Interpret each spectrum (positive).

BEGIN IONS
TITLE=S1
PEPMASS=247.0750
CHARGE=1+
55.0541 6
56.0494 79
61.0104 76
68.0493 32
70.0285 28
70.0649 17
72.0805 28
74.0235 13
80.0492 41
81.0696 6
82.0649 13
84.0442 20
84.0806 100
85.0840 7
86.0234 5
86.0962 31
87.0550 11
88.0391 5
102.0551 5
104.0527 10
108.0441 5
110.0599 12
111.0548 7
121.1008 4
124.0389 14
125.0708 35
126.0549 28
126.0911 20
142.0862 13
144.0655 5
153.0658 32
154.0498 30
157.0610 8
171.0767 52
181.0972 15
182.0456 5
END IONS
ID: Peaks explained: 84.0806 C5H10N+, 56.0494 C3H6N+. Likely formula C9H14N2O4S ([M+H]+, ion C9H15N2O4S+). Likely class: Carboxylic acids and derivatives. Estimated probability 0.79. Observed at 1.4 min.
Chance of each structure: 8% C=C(NC(=O)C(CCSC)NC=O)C(=O)O as [M+H]+ (in silico); 6% C=C(NC=O)C(=O)NC(CCSC)C(=O)O as [M+H]+ (in silico); 4% CSCCC(NC=O)C(=O)NC(CO)C(=O)O as [M+H-H2O]+; 4% Asp-Met, CSCCC(NC(=O)C(N)CC(=O)O)C(=O)O as [M+H-H2O]+; 78% other

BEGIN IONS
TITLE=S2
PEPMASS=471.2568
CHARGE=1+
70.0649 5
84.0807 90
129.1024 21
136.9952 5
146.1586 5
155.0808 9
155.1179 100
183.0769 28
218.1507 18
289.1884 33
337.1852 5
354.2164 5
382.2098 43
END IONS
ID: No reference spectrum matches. Formula: undetermined. By mass alone: 155.1179 C8H15N2O+, 129.1024 C6H13N2O+, 84.0807 C5H10N+. Observed at 1.4 min.

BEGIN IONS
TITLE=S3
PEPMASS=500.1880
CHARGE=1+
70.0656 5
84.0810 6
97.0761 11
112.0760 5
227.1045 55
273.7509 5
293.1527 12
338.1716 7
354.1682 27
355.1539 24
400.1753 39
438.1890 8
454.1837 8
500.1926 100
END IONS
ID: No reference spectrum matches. Tentative formulas, best first: C24H31NNaO9+, score 0.10. By mass alone: 112.0760 C6H10NO+, 97.0761 C5H9N2+, 84.0810 C5H10N+. Observed at 1.4 min.

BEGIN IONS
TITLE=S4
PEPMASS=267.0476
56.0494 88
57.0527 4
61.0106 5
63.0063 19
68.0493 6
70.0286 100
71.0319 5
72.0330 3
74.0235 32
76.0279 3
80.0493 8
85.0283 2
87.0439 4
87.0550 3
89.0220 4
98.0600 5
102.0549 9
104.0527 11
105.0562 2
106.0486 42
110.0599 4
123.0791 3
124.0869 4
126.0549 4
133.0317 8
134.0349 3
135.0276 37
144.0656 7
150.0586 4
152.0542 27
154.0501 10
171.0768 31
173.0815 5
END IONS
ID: Ion formula probably C10H12NaO7+. Another ion of the same compound would help confirm this. Much of the strong signal is not assigned to this ion. Observed at 1.4 min.

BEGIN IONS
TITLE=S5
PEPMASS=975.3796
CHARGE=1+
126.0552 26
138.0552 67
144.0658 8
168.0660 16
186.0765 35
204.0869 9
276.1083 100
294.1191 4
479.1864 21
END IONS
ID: Peaks explained: 276.1083 C11H18NO7+, 186.0765 C8H12NO4+, 138.0552 C7H8NO2+. Tentatively CC(=O)NC1C(O)OC(CO)C(OC2OC(CO)C(OC3OC(CO)C(OC4OC(CO)C(O)C(OC(C)C(=O)O)C4NC(C)=O)C(O)C3NC(C)=O)C(OC(C)C(=O)O)C2NC(C)=O)C1O or a related isomer (C38H62N4O25, [M+H]+). Likely class: Organooxygen compounds. Estimated probability 0.51. Observed at 1.3 min.
Chance of each structure for C38H62N4O25 [M+H]+: 31% CC(=O)NC1C(O)OC(CO)C(OC2OC(CO)C(OC3OC(CO)C(OC4OC(CO)C(O)C(OC(C)C(=O)O)C4NC(C)=O)C(O)C3NC(C)=O)C(OC(C)C(=O)O)C2NC(C)=O)C1O; 20% opyranose, CC(=O)NC1C(OC2C(CO)OC(OC3C(CO)OC(OC4C(CO)OC(O)C(NC(C)=O)C4OC(C)C(=O)O)C(NC(C)=O)C3O)C(NC(C)=O)C2OC(C)C(=O)O)OC(CO)C(O)C1O; 9% CC(=O)NC1C(O)OC(CO)C(OC2OC(CO)C(OC3OC(CO)C(OC4OC(CO)C(O)C(OC(=O)C(C)O)C4NC(C)=O)C(O)C3NC(C)=O)C(OC(=O)C(C)O)C2NC(C)=O)C1O; 40% other

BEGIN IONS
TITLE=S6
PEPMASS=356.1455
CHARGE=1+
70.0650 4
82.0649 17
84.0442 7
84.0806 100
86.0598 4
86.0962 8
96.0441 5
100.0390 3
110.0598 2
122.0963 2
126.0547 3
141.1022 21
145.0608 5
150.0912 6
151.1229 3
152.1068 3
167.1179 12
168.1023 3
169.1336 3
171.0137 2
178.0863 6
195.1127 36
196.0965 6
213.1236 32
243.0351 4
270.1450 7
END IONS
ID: Ion formula probably C15H22N3O7+. Another ion of the same compound would help confirm this. Estimated probability 0.64. Observed at 1.3 min.

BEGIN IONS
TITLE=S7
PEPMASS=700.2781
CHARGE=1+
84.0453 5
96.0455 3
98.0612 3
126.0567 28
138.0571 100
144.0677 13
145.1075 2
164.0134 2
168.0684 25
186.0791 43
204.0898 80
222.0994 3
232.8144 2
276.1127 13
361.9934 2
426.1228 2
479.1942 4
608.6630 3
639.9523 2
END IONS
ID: Fragment formulas: 276.1127 C17H14N3O+, 84.0453 C4H6NO+. The ion is C27H46N3O18+. Likely class: Organooxygen compounds. Estimated probability 1.00. Observed at 1.3 min.

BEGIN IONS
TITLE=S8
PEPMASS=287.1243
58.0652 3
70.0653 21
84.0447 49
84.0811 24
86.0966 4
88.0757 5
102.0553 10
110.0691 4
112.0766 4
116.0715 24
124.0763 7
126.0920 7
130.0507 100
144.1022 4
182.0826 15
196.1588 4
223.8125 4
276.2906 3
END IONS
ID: Main product ions: 130.0507 C5H8NO3+, 84.0811 C5H10N+, 84.0447 C4H6NO+, 70.0653 C4H8N+. Likely formula C12H18N2O6 ([M+H]+, ion C12H19N2O6+). Estimated probability 0.85. Observed at 1.3 min.
Chance of each structure for C12H18N2O6 [M+H]+: 13% CC(=O)NC(CCC(=O)N1CCCC1C(=O)O)C(=O)O (in silico); 87% other

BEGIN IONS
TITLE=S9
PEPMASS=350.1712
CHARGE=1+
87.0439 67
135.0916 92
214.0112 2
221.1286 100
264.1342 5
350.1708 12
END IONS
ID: Ion formula probably C17H24N3O5+. Another ion of the same compound would help confirm this. Estimated probability 0.57. Observed at 1.4 min.

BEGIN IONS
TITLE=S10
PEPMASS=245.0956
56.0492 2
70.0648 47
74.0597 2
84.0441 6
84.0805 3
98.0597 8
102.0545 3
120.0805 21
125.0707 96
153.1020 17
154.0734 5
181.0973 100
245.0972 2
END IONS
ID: Fragment formulas: 181.0973 C9H13N2O2+, 125.0707 C6H9N2O+, 120.0805 C8H10N+, 70.0648 C4H8N+. Tentatively Cyclo(L-Pro-OMet), C[S+]([O-])CCC1NC(=O)C2CCCN2C1=O or a related isomer (C10H16N2O3S, [M+H]+). Likely class: Carboxylic acids and derivatives. Estimated probability 0.55. Observed at 1.4 min.
Chance of each structure for C10H16N2O3S [M+H]+: 55% Cyclo(L-Pro-OMet), C[S+]([O-])CCC1NC(=O)C2CCCN2C1=O; 45% other

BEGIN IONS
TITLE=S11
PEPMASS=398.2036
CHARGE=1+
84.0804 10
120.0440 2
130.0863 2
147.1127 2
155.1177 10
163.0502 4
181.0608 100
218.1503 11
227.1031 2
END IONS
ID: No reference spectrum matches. Tentative formulas, best first: C17H28N5O6+, score 0.39. By mass alone: 155.1177 C8H15N2O+, 84.0804 C5H10N+. Observed at 1.3 min.

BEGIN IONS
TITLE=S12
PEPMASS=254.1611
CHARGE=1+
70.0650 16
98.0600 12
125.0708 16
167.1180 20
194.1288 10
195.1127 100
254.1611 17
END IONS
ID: Tentatively Verpacamide A, NC(N)=NCCCC1NC(=O)C2CCCN2C1=O or a related isomer (C11H19N5O2, [M+H]+). Likely class: Carboxylic acids and derivatives. Estimated probability 0.60. Observed at 1.3 min.
Chance of each structure for C11H19N5O2 [M+H]+: 60% Verpacamide A, NC(N)=NCCCC1NC(=O)C2CCCN2C1=O; 40% other

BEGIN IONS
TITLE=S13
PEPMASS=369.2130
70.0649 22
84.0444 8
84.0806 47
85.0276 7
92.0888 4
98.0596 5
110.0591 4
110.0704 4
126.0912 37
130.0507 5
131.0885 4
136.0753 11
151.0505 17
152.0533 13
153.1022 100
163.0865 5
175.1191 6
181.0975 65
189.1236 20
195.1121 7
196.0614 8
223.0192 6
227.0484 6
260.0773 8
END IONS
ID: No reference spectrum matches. Tentative formulas, best first: C17H29N4O5+, score 0.14. By mass alone: 153.1022 C8H13N2O+, 126.0912 C7H12NO+, 84.0806 C5H10N+. Observed at 1.3 min.

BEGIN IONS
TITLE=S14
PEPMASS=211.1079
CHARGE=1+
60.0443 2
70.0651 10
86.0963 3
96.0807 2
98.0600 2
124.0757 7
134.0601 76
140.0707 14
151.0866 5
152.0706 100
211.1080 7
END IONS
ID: Peaks explained: 152.0706 C8H10NO2+, 140.0707 C7H10NO2+, 134.0601 C8H8NO+. [M+H]+ of C10H14N2O3; best candidate, uncertain: CC(=O)NCc1c(CO)cnc(C)c1O. Estimated probability 0.64. Observed at 1.4 min.
Chance of each structure for C10H14N2O3 [M+H]+: 64% CC(=O)NCc1c(CO)cnc(C)c1O; 4% CC(=O)NCc1c(C)cc(C)n(O)c1=O; 4% CC(=O)OCc1cnc(C)c(O)c1CN; 28% other

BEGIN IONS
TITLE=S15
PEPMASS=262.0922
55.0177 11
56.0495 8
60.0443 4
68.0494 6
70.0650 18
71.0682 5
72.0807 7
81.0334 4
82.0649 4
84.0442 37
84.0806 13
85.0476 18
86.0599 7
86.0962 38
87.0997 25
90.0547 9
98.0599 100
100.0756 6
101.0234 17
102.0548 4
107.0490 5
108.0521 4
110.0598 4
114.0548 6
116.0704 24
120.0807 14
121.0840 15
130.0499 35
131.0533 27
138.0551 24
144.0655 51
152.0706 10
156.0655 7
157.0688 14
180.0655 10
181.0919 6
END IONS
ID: Main product ions: 144.0655 C6H10NO3+, 98.0599 C5H8NO+. Likely 2-(3-carboxypropanoylamino)hexanedioic acid, O=C(O)CCCC(NC(=O)CCC(=O)O)C(=O)O (C10H15NO7, [M+H]+). Likely class: Carboxylic acids and derivatives. Estimated probability 0.71. Observed at 1.3 min.
Chance of each structure for C10H15NO7 [M+H]+: 71% 2-(3-carboxypropanoylamino)hexanedioic acid, O=C(O)CCCC(NC(=O)CCC(=O)O)C(=O)O; 29% other

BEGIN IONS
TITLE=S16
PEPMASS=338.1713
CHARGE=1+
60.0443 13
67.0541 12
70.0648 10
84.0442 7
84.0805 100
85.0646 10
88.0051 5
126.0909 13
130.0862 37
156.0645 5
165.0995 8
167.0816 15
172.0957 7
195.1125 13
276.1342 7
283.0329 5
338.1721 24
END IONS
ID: Fragment formulas: 195.1125 C10H15N2O2+, 167.0816 C8H11N2O2+, 130.0862 C6H12NO2+, 126.0909 C7H12NO+, 84.0805 C5H10N+, 60.0443 C2H6NO+. Ion formula probably C16H24N3O5+. Estimated probability 0.72. Observed at 1.4 min.

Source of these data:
Species: Amycolatopsis japonicum
Acquired on: Orbitrap ID-X
Preparation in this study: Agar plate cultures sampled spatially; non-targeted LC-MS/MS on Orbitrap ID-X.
Genotype: EDDS gene deletion mutant
Setting: agar plate
Dataset: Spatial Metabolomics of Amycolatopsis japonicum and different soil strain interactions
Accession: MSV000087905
